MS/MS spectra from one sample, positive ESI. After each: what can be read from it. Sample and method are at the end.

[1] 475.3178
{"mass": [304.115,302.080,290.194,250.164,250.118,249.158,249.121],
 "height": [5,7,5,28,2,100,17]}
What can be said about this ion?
Formula candidates: C27H43N2O5+ 0.11. Retention 1.4 min.

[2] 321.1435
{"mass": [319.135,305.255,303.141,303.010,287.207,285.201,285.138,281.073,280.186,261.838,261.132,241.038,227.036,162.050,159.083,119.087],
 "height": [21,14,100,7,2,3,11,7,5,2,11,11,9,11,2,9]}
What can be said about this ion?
Tentative composition C19H22NaO3+. Another ion of the same compound would help confirm this. Much of the strong signal is not assigned to this ion. Retention 2.1 min.

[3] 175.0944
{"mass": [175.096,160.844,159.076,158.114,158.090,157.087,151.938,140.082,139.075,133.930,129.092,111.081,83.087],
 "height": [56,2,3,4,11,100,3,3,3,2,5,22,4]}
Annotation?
Likely Suberic acid, O=C(O)CCCCCCC(=O)O (C8H14O4, [M+H]+). Class: Fatty Acyls. (p = 0.78). Retention 2.7 min.
Candidates for C8H14O4 [M+H]+, with the chance of each: Suberic acid, O=C(O)CCCCCCC(=O)O (0.78) | other (0.22)
Peaks: m/z 83.087 C6H11+ loss of C2H4O4 | m/z 111.081 C7H11O+ loss of CH2O2 + H2O | m/z 129.092 C7H13O2+ loss of CH2O2 | m/z 157.087 C8H13O3+ loss of H2O | m/z 175.096 C8H15O4+ (precursor)

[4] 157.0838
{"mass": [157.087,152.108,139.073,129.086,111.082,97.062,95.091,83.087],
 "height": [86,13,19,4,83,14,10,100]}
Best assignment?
Ion C8H13O3+, likely [M+H]+ of C8H12O3; structure open. (p = 0.74). Retention 2.7 min.
Peaks: m/z 83.087 C6H11+ loss of C2H2O3 | m/z 111.082 C7H11O+ loss of CH2O2 | m/z 157.087 C8H13O3+ (precursor)

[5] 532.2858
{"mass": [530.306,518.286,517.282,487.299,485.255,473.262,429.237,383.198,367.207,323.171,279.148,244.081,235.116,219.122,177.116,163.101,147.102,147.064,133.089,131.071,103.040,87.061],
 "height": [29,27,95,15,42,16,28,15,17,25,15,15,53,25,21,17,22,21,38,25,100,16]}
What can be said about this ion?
Not annotated. Retention 2.8 min.

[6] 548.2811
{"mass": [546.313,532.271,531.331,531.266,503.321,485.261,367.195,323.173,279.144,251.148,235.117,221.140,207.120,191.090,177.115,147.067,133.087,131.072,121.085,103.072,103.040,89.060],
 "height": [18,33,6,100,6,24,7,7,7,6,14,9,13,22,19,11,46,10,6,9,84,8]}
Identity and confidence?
Low-mass fragments fit 121.085 C5H13O3+, 89.060 C4H9O2+. Retention 2.8 min.

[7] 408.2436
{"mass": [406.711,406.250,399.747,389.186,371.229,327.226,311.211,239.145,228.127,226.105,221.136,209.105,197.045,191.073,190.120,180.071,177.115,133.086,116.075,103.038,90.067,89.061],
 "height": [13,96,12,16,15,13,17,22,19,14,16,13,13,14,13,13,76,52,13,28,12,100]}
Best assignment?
Low-mass fragments fit 103.038 C4H7O3+, 89.061 C4H9O2+. Retention 3.2 min.

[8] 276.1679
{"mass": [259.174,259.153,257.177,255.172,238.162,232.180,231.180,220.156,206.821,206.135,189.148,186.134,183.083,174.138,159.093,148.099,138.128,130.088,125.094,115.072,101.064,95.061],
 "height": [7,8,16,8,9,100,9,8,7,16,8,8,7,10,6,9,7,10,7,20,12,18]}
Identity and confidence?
Low-mass fragments fit 130.088 C6H12NO2+, 95.061 C5H7N2+. Retention 3.3 min.

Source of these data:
Sample origin: Homo sapiens
Mass spectrometer: maXis
Preparation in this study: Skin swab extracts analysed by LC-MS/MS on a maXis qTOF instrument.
This injection: material: skin swab extract
Dataset: skin swabs
Tags: skin swabs, lesions
MassIVE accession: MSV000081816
